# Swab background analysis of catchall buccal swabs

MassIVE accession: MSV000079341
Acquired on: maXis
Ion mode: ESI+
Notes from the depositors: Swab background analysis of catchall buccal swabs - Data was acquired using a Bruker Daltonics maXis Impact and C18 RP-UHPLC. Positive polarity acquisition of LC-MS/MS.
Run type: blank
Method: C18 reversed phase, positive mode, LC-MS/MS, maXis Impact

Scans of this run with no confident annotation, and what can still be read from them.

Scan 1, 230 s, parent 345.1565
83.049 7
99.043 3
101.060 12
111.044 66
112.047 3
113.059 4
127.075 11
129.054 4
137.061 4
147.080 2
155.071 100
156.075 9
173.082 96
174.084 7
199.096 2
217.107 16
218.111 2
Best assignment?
Assigned ions: 173.082 C8H13O4+, 155.071 C8H11O3+. Ion formula probably C16H25O8+.

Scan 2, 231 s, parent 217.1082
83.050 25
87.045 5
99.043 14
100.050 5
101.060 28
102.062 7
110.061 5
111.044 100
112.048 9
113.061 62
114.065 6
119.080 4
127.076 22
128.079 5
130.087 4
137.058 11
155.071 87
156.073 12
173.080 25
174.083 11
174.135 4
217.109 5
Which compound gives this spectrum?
Main product ions: 173.080 C8H13O4+, 155.071 C8H11O3+, 113.061 C6H9O2+, 111.044 C6H7O2+, 101.060 C5H9O2+, 83.050 C5H7O+. [M+H]+ of C10H16O5; a weak lead is Lactone G (AA-DEG), O=C1CCCCC(=O)OCCOCCO1 or something close to it.
Ranked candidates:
- 0.16 Lactone G (AA-DEG), O=C1CCCCC(=O)OCCOCCO1 as [M+H]+
- 0.16 bis(2-hydroxyethyl) hexanedioate, O=C(CCCCC(=O)OCCO)OCCO as [M+H-H2O]+
- 0.68 none of these

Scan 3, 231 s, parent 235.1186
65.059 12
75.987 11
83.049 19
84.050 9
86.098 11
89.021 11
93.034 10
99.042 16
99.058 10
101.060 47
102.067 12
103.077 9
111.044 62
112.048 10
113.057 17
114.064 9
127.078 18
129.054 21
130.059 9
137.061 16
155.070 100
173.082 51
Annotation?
By mass alone: 86.098 C5H12N+. Tentative formulas, best first: C11H15N4O2+, score 0.32. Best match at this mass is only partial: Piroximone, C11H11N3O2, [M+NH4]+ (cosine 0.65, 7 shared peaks).

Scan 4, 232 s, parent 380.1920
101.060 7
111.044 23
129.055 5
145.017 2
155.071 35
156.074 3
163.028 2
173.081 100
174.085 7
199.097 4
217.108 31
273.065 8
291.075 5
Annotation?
Fragments: 217.108 C10H17O5+, 173.081 C8H13O4+, 155.071 C8H11O3+, 111.044 C6H7O2+. [M+NH4]+ of C16H26O9, probably O=C(O)CCCCC(=O)OCCOCCOC(=O)CCCCC(=O)O. Likely class: Carboxylic acids and derivatives.
Ranked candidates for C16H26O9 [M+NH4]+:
- 0.77 O=C(O)CCCCC(=O)OCCOCCOC(=O)CCCCC(=O)O
- 0.23 none of these

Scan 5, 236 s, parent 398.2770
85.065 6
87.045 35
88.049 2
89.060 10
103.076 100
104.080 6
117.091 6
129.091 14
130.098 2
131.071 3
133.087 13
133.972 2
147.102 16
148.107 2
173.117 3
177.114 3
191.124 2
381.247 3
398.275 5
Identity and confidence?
Peaks explained: 103.076 C5H11O2+, 87.045 C4H7O2+. Tentatively C=CCOCCOCCOCCOCCOCCOCCOCCOC (C18H36O8, [M+NH4]+). Likely class: Organooxygen compounds.
Ranked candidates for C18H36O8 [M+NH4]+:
- 0.68 C=CCOCCOCCOCCOCCOCCOCCOCCOC
- 0.32 none of these

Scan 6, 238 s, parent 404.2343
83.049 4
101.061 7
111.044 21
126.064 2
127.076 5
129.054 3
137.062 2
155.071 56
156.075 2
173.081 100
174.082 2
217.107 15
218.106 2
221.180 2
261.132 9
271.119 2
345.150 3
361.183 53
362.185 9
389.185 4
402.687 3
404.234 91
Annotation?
The ion is C25H30N3O2+. A better scan would help confirm this.

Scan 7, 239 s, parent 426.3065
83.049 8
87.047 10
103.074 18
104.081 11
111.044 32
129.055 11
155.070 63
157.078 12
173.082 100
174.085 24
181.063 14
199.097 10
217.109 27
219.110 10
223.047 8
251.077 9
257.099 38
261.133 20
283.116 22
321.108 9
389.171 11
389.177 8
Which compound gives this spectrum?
By mass alone: 104.081 C3H10N3O+. Formula: undetermined. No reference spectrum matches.

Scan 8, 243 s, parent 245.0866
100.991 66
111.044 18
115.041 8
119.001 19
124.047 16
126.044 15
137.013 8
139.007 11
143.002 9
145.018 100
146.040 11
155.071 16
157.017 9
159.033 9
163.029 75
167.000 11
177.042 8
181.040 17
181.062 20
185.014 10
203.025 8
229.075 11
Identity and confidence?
Likely calcium adduct ion: CaC8H19N3OS+.

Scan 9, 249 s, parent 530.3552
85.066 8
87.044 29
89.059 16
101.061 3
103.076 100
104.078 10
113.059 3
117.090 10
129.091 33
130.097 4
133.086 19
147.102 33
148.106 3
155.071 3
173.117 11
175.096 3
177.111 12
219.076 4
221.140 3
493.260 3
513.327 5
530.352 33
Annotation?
Peaks explained: 147.102 C7H15O3+, 129.091 C7H13O2+, 103.076 C5H11O2+. Tentatively C=CCOCCOCCOCCOCCOCCOCCOCCOCCOCCOCCOC (C24H48O11, [M+NH4]+).
Ranked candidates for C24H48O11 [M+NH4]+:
- 0.52 C=CCOCCOCCOCCOCCOCCOCCOCCOCCOCCOCCOC
- 0.03 C=COCCCOCCOCCOCCOCCOCCOCCOCCOCCOCCOC
- 0.45 none of these

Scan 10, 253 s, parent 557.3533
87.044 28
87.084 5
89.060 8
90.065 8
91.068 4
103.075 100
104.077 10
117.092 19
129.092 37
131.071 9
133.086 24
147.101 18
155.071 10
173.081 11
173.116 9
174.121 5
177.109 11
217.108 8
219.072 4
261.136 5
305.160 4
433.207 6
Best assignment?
Fragment formulas: 133.086 C6H13O3+, 129.092 C7H13O2+, 103.075 C5H11O2+, 87.044 C4H7O2+. Tentatively C=CCOCCOCCOCCOCCOCCOCCOCCOCCOCCOCCOCCOC (C26H52O12, [M+H]+).
Ranked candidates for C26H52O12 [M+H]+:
- 0.57 C=CCOCCOCCOCCOCCOCCOCCOCCOCCOCCOCCOCCOC
- 0.06 COCCOCCOCCOCCOCCOCCOCCOCCOCCOCCOC1CCCCO1
- 0.03 C=COCCCOCCOCCOCCOCCOCCOCCOCCOCCOCCOCCOC
- 0.34 none of these

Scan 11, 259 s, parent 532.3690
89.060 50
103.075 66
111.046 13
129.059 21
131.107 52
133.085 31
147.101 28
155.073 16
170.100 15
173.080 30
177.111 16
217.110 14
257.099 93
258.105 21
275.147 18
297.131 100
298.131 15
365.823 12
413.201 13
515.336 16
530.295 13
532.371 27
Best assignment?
The ion is C24H54NO11+. A better scan would help confirm this.

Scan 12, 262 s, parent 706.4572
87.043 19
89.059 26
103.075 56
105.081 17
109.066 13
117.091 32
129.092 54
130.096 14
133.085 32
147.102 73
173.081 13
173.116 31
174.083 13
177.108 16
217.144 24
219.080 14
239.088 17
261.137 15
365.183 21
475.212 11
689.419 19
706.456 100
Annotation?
Ion formula probably C32H68NO15+. A better scan would help confirm this.

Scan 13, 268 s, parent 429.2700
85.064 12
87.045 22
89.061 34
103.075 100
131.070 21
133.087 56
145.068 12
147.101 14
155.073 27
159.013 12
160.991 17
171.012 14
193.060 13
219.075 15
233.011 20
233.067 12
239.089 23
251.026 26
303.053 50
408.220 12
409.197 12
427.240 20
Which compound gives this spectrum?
Assigned ions: 133.087 C6H13O3+, 103.075 C5H11O2+, 89.061 C4H9O2+, 87.045 C4H7O2+. Ion formula probably C19H41O10+.

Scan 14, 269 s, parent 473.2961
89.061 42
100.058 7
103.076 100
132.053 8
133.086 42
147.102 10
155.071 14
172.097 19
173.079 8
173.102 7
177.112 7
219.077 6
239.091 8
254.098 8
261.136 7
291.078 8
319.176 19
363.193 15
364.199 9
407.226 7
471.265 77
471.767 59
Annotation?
Peaks explained: 239.091 C12H15O5+, 155.071 C8H11O3+, 147.102 C7H15O3+, 133.086 C6H13O3+, 103.076 C5H11O2+, 89.061 C4H9O2+. Tentatively COCCOCCOCCOCCOCCOCCOCCOCCOCCOCCO (C21H44O11, [M+H]+). Likely class: Organooxygen compounds.
Ranked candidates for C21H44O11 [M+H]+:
- 0.61 COCCOCCOCCOCCOCCOCCOCCOCCOCCOCCO
- 0.39 none of these

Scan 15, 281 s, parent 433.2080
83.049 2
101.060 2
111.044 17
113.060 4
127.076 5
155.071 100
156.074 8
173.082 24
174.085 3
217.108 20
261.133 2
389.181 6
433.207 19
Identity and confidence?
Assigned ions: 173.082 C8H13O4+, 155.071 C8H11O3+. [M+H]+ of C20H32O10; a weak lead is 1,4,7,14,17,20-hexaoxacyclohexacosane-8,13,21,26-tetrone, O=C1CCCCC(=O)OCCOCCOC(=O)CCCCC(=O)OCCOCCO1 or something close to it. Likely class: Carboxylic acids and derivatives.
Ranked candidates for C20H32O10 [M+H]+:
- 0.39 1,4,7,14,17,20-hexaoxacyclohexacosane-8,13,21,26-tetrone, O=C1CCCCC(=O)OCCOCCOC(=O)CCCCC(=O)OCCOCCO1
- 0.61 none of these

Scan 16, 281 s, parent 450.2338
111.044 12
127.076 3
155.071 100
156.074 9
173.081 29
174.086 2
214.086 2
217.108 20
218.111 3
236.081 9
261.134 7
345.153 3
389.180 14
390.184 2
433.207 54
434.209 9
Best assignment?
Losses from the precursor: NH3 to 433.207. Fragments: 433.207 C20H33O10+, 155.071 C8H11O3+. [M+NH4]+ of C20H32O10, probably 1,4,7,14,17,20-hexaoxacyclohexacosane-8,13,21,26-tetrone, O=C1CCCCC(=O)OCCOCCOC(=O)CCCCC(=O)OCCOCCO1. Likely class: Carboxylic acids and derivatives.
Ranked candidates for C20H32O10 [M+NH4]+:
- 0.74 1,4,7,14,17,20-hexaoxacyclohexacosane-8,13,21,26-tetrone, O=C1CCCCC(=O)OCCOCCOC(=O)CCCCC(=O)OCCOCCO1
- 0.26 none of these

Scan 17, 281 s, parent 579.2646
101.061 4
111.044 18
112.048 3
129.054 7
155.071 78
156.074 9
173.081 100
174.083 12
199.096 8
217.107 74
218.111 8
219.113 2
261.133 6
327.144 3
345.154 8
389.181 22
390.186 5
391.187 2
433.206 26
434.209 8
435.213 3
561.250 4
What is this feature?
Losses from the precursor: C6H10O4 to 433.206. Peaks explained: 433.206 C20H33O10+, 217.107 C10H17O5+, 173.081 C8H13O4+, 155.071 C8H11O3+. Ion C26H43O14+, likely [M+H]+ of C26H42O14; structure open.
Ranked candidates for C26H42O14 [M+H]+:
- 0.18 O=C(O)CCCCC(=O)OCCOCCOC(=O)CCCCC(=O)OCCOCCOC(=O)CCCCC(=O)O (in silico)
- 0.82 none of these

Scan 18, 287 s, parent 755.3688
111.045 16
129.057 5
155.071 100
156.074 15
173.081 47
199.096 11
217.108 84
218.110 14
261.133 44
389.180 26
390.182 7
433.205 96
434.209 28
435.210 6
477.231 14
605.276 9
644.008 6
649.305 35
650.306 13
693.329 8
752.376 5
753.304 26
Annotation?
Main product ions: 433.205 C20H33O10+, 217.108 C10H17O5+, 173.081 C8H13O4+, 155.071 C8H11O3+. Ion C34H59O18+, likely [M+H]+ of C34H58O18; structure open.

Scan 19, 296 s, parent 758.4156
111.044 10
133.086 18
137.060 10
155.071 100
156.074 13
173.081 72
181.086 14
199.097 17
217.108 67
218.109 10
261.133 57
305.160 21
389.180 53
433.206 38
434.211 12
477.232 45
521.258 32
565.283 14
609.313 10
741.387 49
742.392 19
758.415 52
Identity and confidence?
Losses from the precursor: NH3 to 741.387. Assigned ions: 261.133 C12H21O6+, 217.108 C10H17O5+, 173.081 C8H13O4+, 155.071 C8H11O3+. Ion formula probably C34H64NO17+.

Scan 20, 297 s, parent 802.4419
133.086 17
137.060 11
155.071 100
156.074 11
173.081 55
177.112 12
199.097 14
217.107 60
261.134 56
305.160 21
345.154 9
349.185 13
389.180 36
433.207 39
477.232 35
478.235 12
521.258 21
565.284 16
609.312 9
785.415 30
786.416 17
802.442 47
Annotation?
Losses from the precursor: NH3 to 785.415. Peaks explained: 477.232 C22H37O11+, 389.180 C18H29O9+, 261.134 C12H21O6+, 217.107 C10H17O5+, 173.081 C8H13O4+, 155.071 C8H11O3+. Ion C36H68NO18+, likely [M+NH4]+ of C36H64O18; structure open.

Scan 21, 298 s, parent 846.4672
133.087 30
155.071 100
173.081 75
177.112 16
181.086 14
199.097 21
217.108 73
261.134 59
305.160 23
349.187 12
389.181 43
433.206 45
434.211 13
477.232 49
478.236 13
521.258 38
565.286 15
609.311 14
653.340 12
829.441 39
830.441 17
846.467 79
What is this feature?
Losses from the precursor: NH3 to 829.441. Main product ions: 217.108 C10H17O5+, 173.081 C8H13O4+, 155.071 C8H11O3+. Ion formula probably C38H72NO19+.

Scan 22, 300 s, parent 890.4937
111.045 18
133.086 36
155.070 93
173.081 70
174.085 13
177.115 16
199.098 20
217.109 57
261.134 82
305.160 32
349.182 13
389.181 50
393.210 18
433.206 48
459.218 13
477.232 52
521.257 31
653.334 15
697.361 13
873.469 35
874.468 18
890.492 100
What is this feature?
Losses from the precursor: NH3 to 873.469. Ion formula probably C40H76NO20+. A better scan would help confirm this.
